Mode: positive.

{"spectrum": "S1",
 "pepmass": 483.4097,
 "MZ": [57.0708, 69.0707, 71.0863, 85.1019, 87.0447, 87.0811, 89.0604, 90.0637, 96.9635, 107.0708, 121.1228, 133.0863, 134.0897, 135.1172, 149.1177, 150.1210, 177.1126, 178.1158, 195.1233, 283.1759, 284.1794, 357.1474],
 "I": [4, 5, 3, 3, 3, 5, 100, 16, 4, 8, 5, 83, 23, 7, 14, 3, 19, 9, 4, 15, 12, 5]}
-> C25H56NO7+; most likely C25H52O7 as [M+NH4]+. No structure assigned. The selected precursor is its M+1 isotope peak. RT 3.3 min. Energy setting: 27.5.

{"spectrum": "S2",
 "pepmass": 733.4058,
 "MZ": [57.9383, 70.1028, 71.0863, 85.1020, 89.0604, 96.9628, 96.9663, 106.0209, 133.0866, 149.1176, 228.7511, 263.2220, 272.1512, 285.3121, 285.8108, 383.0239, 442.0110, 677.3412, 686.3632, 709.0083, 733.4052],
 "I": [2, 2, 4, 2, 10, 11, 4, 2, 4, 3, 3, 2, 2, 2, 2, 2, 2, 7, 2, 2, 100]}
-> Fragments with one fitting formula: 149.1176 C7H17O3+, 133.0866 C6H13O3+, 89.0604 C4H9O2+, 85.1020 C6H13+, 71.0863 C5H11+. RT 3.8 min. Energy setting: 27.5.

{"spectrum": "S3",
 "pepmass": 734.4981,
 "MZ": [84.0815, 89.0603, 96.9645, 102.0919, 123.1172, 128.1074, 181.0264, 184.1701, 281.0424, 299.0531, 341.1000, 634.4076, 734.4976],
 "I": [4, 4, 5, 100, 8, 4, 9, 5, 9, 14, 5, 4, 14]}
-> Tentative composition C38H73NO10P+. RT 4.2 min. Energy setting: 27.5.
Fragment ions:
734.4976: precursor
341.1000: C12H22O9P+
299.0531: C9H16O9P+
281.0424: C9H14O8P+
184.1701: C11H22NO+
181.0264: C5H10O5P+
123.1172: C9H15+
102.0919: C5H12NO+

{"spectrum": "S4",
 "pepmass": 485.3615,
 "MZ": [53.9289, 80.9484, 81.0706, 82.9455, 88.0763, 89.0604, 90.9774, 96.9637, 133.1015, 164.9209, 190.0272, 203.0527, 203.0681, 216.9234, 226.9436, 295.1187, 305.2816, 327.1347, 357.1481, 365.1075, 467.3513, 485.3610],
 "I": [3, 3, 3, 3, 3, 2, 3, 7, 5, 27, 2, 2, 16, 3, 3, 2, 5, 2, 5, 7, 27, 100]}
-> Tentative composition C29H50NaO4+. RT 4.3 min. Energy setting: 27.5.

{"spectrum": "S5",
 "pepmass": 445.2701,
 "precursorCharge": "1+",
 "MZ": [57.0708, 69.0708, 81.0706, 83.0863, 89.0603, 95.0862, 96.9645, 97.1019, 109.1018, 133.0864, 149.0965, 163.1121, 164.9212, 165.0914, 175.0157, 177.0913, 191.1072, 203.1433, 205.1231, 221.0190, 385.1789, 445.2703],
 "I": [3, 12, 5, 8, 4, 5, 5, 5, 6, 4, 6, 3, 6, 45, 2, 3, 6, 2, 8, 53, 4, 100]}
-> Fragments with one fitting formula: 163.1121 C11H15O+, 149.0965 C10H13O+, 133.0864 C6H13O3+, 109.1018 C8H13+, 97.1019 C7H13+, 95.0862 C7H11+, 89.0603 C4H9O2+, 83.0863 C6H11+, 81.0706 C6H9+. RT 4.7 min. Energy setting: 27.5.

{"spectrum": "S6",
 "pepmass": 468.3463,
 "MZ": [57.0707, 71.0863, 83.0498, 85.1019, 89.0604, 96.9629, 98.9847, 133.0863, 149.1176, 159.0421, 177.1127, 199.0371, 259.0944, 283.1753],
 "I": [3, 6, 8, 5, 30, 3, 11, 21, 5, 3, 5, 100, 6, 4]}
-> C25H51KNO4+; most likely C25H51NO4 as [M+K]+. No structure assigned. Another ion of the same compound would help confirm this. RT 4.7 min. Energy setting: 27.5.
Fragment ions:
199.0371: C7H12KO4+
149.1176: C7H17O3+
98.9847: C2H4KO2+
85.1019: C6H13+
83.0498: C5H7O+
71.0863: C5H11+

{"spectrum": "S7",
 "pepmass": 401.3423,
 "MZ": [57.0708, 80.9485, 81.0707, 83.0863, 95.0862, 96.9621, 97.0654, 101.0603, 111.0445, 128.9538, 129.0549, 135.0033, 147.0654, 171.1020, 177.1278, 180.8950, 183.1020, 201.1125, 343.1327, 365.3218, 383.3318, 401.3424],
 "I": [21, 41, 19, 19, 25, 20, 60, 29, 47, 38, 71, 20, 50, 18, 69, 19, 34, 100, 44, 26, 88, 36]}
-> C27H45O2+; most likely C27H44O2 as [M+H]+. No structure assigned. RT 5.6 min. Energy setting: 27.5.
Fragment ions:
401.3424: precursor
383.3318: C27H43O+ loss of H2O
365.3218: C27H41+ loss of 2 H2O
177.1278: C12H17O+
111.0445: C6H7O2+
101.0603: C5H9O2+
97.0654: C6H9O+
95.0862: C7H11+
83.0863: C6H11+
81.0707: C6H9+
57.0708: C4H9+
Ranked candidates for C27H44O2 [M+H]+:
7-alpha-hydroxy-4-cholesten-3-one, CC(C)CCCC(C)C1CCC2C3C(O)CC4=CC(=O)CCC4(C)C3CCC12C, p=0.18
CC(C)CCCC(C)C1CCC2C3C(O)CC4=CCC(=O)CC4(C)C3CCC12C, p=0.10
CC(C)CCCC(C)C1CC(O)C2C3CC=C4CC(=O)CCC4(C)C3CCC12C, p=0.08
CC(C)CCCC(C)C1CCC2C3CC(O)C4=CC(O)=CCC4(C)C3CCC12C, p=0.06
none of these, p=0.58

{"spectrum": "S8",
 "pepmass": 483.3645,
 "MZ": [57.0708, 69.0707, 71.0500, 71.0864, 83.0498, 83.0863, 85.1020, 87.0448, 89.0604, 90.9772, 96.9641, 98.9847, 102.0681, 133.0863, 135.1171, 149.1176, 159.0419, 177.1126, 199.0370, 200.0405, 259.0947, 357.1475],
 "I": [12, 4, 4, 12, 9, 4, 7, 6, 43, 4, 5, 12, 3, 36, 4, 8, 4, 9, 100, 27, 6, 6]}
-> Fragments with one fitting formula: 149.1176 C7H17O3+, 133.0863 C6H13O3+, 89.0604 C4H9O2+, 87.0448 C4H7O2+, 85.1020 C6H13+, 83.0498 C5H7O+. RT 5.9 min. Energy setting: 27.5.

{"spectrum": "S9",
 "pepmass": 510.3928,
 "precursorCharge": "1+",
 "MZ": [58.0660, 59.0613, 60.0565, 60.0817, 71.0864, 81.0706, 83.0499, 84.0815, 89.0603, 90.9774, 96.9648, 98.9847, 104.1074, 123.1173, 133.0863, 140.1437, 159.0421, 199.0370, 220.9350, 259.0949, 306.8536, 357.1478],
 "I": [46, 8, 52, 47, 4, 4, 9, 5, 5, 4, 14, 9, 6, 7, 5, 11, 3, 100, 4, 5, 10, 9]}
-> Tentative composition C26H57NO6P+. RT 5.9 min. Energy setting: 27.5.
Fragment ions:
199.0370: C5H12O6P+
140.1437: C9H18N+
123.1173: C9H15+
104.1074: C5H14NO+
98.9847: H4O4P+
84.0815: C5H10N+
83.0499: C5H7O+
71.0864: C5H11+
60.0817: C3H10N+
58.0660: C3H8N+

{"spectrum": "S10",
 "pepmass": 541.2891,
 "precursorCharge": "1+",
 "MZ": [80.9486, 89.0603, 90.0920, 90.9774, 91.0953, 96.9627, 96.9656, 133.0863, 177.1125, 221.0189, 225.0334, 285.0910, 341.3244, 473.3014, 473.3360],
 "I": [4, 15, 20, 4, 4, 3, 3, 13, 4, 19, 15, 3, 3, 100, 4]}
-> Fragments with one fitting formula: 133.0863 C6H13O3+, 90.0920 C4H12NO+, 89.0603 C4H9O2+. RT 5.9 min. Energy setting: 27.5.

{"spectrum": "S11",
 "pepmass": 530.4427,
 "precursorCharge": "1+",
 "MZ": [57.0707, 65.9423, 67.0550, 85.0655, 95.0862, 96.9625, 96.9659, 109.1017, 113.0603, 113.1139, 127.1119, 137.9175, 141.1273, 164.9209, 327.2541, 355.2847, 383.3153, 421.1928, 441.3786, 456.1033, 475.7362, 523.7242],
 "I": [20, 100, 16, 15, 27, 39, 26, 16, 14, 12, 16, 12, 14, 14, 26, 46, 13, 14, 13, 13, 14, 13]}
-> Tentative composition C30H60NO6+. Much of the strong signal is not assigned to this ion. RT 8.2 min. Energy setting: 27.5.

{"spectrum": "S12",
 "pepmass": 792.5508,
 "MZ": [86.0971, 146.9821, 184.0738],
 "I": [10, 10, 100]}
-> Likely multiply charged ion. Another ion of the same compound would help confirm this. The spectrum may be mixed. RT 9.8 min. Energy setting: 27.5.

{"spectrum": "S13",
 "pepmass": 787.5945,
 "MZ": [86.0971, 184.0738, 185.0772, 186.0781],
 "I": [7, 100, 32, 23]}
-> Tentative composition C43H84N2O8P+. Another ion of the same compound would help confirm this. RT 9.9 min. Energy setting: 27.5.
Fragment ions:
184.0738: C5H15NO4P+
86.0971: C5H12N+

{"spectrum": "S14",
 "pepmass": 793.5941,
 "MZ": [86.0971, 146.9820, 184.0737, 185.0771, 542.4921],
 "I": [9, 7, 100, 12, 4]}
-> Likely the lipid PC O-38:6 (C46H82NO7P, [M+H]+). The selected precursor is its M+1 isotope peak. The spectrum may be mixed. RT 10.2 min. Energy setting: 27.5.

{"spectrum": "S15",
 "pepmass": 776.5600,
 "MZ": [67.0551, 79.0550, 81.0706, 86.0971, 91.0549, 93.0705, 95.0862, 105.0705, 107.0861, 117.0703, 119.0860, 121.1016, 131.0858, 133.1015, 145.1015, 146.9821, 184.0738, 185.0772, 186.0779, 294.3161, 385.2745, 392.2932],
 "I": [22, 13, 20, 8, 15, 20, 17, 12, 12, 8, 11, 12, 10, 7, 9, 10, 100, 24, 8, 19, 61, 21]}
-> Tentative composition C45H79NO7P+. RT 11.8 min. Energy setting: 27.5.
Fragment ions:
392.2932: C20H43NO4P+
385.2745: C25H37O3+
294.3161: C20H40N+
184.0738: C5H15NO4P+
145.1015: C11H13+
133.1015: C10H13+
131.0858: C10H11+
121.1016: C9H13+
119.0860: C9H11+
117.0703: C9H9+
107.0861: C8H11+
105.0705: C8H9+
95.0862: C7H11+
93.0705: C7H9+
91.0549: C7H7+
86.0971: C5H12N+
81.0706: C6H9+
79.0550: C6H7+
67.0551: C5H7+

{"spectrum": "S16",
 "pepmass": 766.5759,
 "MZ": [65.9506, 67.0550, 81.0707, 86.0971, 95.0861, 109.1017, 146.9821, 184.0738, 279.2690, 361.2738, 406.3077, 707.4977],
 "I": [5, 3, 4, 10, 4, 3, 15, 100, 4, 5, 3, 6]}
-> Tentative composition C44H81NO7P+. RT 13.0 min. Energy setting: 27.5.
Fragment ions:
184.0738: C5H15NO4P+
86.0971: C5H12N+

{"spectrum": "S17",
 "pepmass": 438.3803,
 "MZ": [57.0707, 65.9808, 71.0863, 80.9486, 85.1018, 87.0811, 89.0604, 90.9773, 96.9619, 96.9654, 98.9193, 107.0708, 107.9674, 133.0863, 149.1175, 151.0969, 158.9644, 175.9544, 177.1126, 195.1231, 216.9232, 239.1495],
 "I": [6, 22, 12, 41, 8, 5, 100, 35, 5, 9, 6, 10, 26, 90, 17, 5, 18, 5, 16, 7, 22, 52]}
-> C23H52NO6+; most likely C23H48O6 as [M+NH4]+. No structure assigned. RT 15.3 min. Energy setting: 27.5.
Fragment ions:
239.1495: C10H23O6+ loss of C13H29N
195.1231: C8H19O5+
151.0969: C6H15O4+
149.1175: C7H17O3+
107.0708: C4H11O3+
87.0811: C5H11O+
85.1018: C6H13+
71.0863: C5H11+
57.0707: C4H9+
Ranked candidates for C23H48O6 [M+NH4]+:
2-[2-[2-[2-(2-tridecoxyethoxy)ethoxy]ethoxy]ethoxy]ethanol, CCCCCCCCCCCCCOCCOCCOCCOCCOCCO, p=0.30
CCCCCCCCCCCC(C)OCCOCCOCCOCCOCCO (in silico), p=0.07
none of these, p=0.63

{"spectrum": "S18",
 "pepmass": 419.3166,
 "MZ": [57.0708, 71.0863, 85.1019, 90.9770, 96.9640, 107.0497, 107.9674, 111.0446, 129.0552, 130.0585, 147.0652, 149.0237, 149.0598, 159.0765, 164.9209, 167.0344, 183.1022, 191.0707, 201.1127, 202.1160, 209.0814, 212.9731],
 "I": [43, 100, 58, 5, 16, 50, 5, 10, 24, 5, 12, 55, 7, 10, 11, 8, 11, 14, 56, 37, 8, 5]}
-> C26H43O4+; most likely C26H42O4 as [M+H]+. No structure assigned. RT 17.2 min. Energy setting: 27.5.
Fragment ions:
209.0814: C11H13O4+
201.1127: C10H17O4+
191.0707: C11H11O3+
183.1022: C10H15O3+
167.0344: C8H7O4+
149.0598: C9H9O2+
149.0237: C8H5O3+
147.0652: C6H11O4+
129.0552: C6H9O3+
111.0446: C6H7O2+
107.0497: C7H7O+
85.1019: C6H13+
71.0863: C5H11+
57.0708: C4H9+
Ranked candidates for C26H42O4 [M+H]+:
Maxacalcitol, C=C1C(=CC=C2CCCC3(C)C2CCC3C(C)OCCC(C)(C)O)CC(O)CC1O, p=0.35
Diisononyl phthalate, CC(C)CCCCCCOC(=O)c1ccccc1C(=O)OCCCCCCC(C)C, p=0.06
bis(4,5-dimethylheptyl) benzene-1,2-dicarboxylate, CCC(C)C(C)CCCOC(=O)c1ccccc1C(=O)OCCCC(C)C(C)CC, p=0.05
Octyl decyl phthalate, CCCCCCCCCCOC(=O)c1ccccc1C(=O)OCCCCCCCC, p=0.04
bis(4,5,5-trimethylhexyl) benzene-1,2-dicarboxylate, CC(CCCOC(=O)c1ccccc1C(=O)OCCCC(C)C(C)(C)C)C(C)(C)C, p=0.03
none of these, p=0.47

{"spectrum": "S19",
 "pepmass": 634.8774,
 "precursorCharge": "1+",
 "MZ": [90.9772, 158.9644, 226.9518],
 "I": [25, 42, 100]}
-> Likely inorganic or metal-containing ion. RT 18.1 min. Energy setting: 27.5.

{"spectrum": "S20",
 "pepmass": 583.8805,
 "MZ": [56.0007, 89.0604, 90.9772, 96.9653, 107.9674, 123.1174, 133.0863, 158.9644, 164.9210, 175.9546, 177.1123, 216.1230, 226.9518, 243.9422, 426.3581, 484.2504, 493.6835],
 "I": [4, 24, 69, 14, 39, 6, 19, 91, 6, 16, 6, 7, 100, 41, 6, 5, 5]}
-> Likely inorganic or metal-containing ion. RT 18.4 min. Energy setting: 27.5.

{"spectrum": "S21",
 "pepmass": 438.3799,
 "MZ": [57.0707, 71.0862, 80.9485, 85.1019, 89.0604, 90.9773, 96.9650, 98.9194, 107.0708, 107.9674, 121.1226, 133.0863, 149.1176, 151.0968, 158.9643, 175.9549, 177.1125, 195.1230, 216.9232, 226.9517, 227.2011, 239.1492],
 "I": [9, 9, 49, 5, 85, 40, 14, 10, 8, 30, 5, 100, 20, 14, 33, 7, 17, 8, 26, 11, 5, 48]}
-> C23H52NO6+; most likely C23H48O6 as [M+NH4]+. No structure assigned. RT 18.9 min. Energy setting: 27.5.
Fragment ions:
239.1492: C10H23O6+ loss of C13H29N
227.2011: C14H27O2+
195.1230: C8H19O5+
151.0968: C6H15O4+
149.1176: C7H17O3+
107.0708: C4H11O3+
85.1019: C6H13+
71.0862: C5H11+
57.0707: C4H9+
Ranked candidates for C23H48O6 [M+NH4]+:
2-[2-[2-[2-(2-tridecoxyethoxy)ethoxy]ethoxy]ethoxy]ethanol, CCCCCCCCCCCCCOCCOCCOCCOCCOCCO, p=0.30
CCCCCCCCCCCC(C)OCCOCCOCCOCCOCCO (in silico), p=0.07
none of these, p=0.63

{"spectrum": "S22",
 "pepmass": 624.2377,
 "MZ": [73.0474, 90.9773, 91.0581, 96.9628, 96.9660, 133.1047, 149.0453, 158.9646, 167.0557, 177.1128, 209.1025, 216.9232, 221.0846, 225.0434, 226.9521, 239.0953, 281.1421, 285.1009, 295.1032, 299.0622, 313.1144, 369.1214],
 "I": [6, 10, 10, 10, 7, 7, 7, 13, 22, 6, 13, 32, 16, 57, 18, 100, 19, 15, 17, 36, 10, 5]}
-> Likely siloxane background ion. RT 19.4 min. Energy setting: 27.5.

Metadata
Sample origin: Homo sapiens
Mass spectrometer: Thermo Q Exactive Orbitrap
Preparation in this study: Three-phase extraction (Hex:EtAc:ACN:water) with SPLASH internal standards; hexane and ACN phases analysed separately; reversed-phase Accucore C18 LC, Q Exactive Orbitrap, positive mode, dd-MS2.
Material: adipose tissue
Clinical group: healthy
Extract: acetonitrile phase (polar lipids)
Sample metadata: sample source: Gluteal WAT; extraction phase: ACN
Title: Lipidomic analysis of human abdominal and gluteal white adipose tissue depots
